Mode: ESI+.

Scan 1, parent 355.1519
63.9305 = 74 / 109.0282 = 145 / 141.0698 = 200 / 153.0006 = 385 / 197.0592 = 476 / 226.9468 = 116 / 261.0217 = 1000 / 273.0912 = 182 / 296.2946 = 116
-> By mass alone: 141.0698 C11H9+, 109.0282 C6H5O2+. RT = 3.9 min CE 40.

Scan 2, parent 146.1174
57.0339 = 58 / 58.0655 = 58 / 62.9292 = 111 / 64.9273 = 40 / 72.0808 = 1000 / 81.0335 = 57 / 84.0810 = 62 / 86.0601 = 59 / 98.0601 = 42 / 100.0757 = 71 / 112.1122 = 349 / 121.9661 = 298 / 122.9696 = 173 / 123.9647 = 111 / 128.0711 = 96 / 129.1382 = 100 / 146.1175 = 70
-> Ion formula probably C7H16NO2+. The call may need more than this one scan. The spectrum may be mixed. RT = 4.3 min CE 40.

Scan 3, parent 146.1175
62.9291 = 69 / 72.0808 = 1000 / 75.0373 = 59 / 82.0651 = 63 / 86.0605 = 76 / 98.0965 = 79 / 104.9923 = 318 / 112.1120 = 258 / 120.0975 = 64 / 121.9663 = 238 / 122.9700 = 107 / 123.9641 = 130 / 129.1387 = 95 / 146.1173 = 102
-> Composition C7H16NO2+; not identified further. The spectrum may be mixed. RT = 5.3 min CE 40.

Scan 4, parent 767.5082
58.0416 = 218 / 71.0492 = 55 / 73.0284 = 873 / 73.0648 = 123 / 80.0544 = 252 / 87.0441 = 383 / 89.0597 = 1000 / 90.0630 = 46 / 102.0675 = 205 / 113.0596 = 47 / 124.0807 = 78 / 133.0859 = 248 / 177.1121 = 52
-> By mass alone: 133.0859 C6H13O3+, 89.0597 C4H9O2+, 87.0441 C4H7O2+, 73.0648 C4H9O+, 73.0284 C3H5O2+, 71.0492 C4H7O+. Possible markers: 133.0859 (polyethylene glycol unit), 89.0597 (polyethylene glycol unit). The spectrum may be mixed. RT = 6.2 min CE 40.

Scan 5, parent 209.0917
61.9124 = 92 / 74.0236 = 102 C2H4NO2+ / 80.9328 = 110 / 94.0650 = 405 C6H8N+ from *c1ccccc1N / 120.0809 = 1000 C8H10N+ loss of C2H3NO3 / 121.0842 = 616 / 122.0876 = 838 / 133.0559 = 105 / 136.0767 = 135 C8H10NO+ from *CC(=O)c1ccccc1N / 146.0597 = 314 C9H8NO+ loss of CH5NO2
-> [M+H]+ of C10H12N2O3, probably Kynurenine, Nc1ccccc1C(=O)CC(N)C(=O)O. Estimated probability 0.83. RT = 7.5 min CE 40.
Ranked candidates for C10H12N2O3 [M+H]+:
  Kynurenine, Nc1ccccc1C(=O)CC(N)C(=O)O: 83%
  not listed: 17%

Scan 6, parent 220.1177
56.0313 = 274 / 58.0653 = 1000 C3H8N+ / 90.0550 = 873 C3H8NO2+ / 98.0236 = 421 C4H4NO2+ / 98.8773 = 246 / 118.0862 = 959 C5H12NO2+ / 137.9231 = 419 / 141.1466 = 314
-> Tentatively pantothenic acid, CC(C)(CO)C(O)C(=O)NCCC(=O)O (C9H17NO5, [M+H]+). Estimated probability 0.52. RT = 8.2 min CE 40.
Ranked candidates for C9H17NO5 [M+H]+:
  pantothenic acid, CC(C)(CO)C(O)C(=O)NCCC(=O)O: 52%
  not listed: 48%

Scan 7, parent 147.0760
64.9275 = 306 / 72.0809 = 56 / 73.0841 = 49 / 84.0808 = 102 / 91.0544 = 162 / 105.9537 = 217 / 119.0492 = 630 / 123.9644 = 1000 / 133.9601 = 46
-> Composition C5H11N2O3+; not identified further. Some main peaks are unassigned, so the spectrum may be mixed. The spectrum may be mixed. RT = 8.5 min CE 40.

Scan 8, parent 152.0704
56.0498 = 631 C3H6N+ loss of C5H4O2 / 79.0538 = 153 C6H7+ loss of C2H3NO2 / 96.0806 = 193 C6H10N+ loss of C2O2 / 106.0485 = 505 / 124.0758 = 434 C7H10NO+ loss of CO / 134.0600 = 1000 C8H8NO+ loss of H2O / 135.0282 = 221 / 152.0703 = 788 C8H10NO2+ precursor
-> Composition C8H10NO2+; not identified further. Estimated probability 1.00. RT = 8.6 min CE 40.
Ranked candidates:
  pyridoxine, Cc1ncc(CO)c(CO)c1O as [M+H-H2O]+: 30%
  8-methyl-6,7-dihydropyrrolizine-1,5-dione, CC12CCC(=O)N1C=CC2=O as [M+H]+: 7%
  not listed: 63%

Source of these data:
Species: Mus musculus
MS platform: Thermo Q Exactive Plus Orbitrap
Study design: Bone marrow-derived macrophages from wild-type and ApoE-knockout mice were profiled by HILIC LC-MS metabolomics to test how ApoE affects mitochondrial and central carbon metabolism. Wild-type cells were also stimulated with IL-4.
This injection: treatment: untreated; material: bone marrow-derived macrophages; genotype: ApoE knockout; chromatography: HILIC; XBridge Amide (100 x 4.6mm, 3.5um)
Data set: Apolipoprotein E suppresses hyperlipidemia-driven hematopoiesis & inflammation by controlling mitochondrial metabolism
